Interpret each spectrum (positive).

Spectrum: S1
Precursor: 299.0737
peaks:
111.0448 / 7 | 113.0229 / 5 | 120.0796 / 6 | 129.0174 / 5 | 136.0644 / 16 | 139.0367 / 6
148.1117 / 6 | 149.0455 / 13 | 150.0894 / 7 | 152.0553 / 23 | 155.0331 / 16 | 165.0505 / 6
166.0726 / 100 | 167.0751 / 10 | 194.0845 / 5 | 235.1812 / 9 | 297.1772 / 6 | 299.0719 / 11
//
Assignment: Tentative composition C11H16NaO8+. A better scan would help confirm this. Some main peaks are unassigned, so the spectrum may be mixed. tR 0.5 min.

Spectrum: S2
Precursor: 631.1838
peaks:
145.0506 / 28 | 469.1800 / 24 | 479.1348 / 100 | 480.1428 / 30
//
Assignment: Tentative composition C25H36NaO17+. tR 3.0 min.
Fragment ions: 145.0506 = C6H9O4+

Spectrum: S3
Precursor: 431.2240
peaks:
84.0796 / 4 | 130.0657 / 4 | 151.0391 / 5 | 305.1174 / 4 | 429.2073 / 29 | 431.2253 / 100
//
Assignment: Small ions: 130.0657 C9H8N+, 84.0796 C5H10N+. tR 3.6 min.

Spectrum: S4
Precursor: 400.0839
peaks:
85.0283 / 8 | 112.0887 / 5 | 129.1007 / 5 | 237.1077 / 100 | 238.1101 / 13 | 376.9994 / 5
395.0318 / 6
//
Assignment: Tentative formulas, best first: C12H22N3O8S2+ (81% of fragment height). Small ions: 85.0283 C4H5O2+. tR 3.7 min.

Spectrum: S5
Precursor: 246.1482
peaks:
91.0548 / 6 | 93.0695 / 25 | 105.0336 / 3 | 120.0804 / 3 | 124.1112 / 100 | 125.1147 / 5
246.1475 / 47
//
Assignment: [M+H]+ of C15H19NO2; best candidate, uncertain: 3beta-Benzoyloxytropane, CN1C2CCC1CC(OC(=O)c1ccccc1)C2. tR 3.8 min.
Chance of each structure for C15H19NO2 [M+H]+: 3beta-Benzoyloxytropane, CN1C2CCC1CC(OC(=O)c1ccccc1)C2: 0.65 | other: 0.35
Fragment ions: 91.0548 = C7H7+ | 93.0695 = C7H9+ | 124.1112 = C8H14N+ | 246.1475 = precursor

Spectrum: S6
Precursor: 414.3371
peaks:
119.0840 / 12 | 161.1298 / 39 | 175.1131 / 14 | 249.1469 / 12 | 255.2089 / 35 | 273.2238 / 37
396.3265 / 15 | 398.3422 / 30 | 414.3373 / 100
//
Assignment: The ion is C27H44NO2+. A better scan would help confirm this. tR 4.5 min.

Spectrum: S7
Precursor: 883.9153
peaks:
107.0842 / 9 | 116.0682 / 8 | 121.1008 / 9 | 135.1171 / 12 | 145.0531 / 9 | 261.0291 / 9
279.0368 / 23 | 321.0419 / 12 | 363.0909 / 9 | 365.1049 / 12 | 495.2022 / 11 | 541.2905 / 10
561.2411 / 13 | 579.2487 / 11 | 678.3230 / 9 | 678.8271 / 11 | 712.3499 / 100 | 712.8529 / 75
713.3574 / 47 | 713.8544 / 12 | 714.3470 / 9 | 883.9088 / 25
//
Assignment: Small ions: 135.1171 C10H15+, 121.1008 C9H13+. tR 5.4 min.

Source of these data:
Source given for the study: food metagenome
MS platform: maXis
Preparation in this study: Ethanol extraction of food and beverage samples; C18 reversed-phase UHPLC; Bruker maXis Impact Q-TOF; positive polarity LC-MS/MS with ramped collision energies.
Extract: ethanol
Method: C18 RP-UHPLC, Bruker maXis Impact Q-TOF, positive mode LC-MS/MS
Material: food and beverage
Title: Global Foodomics dataset 3500
Tags: food
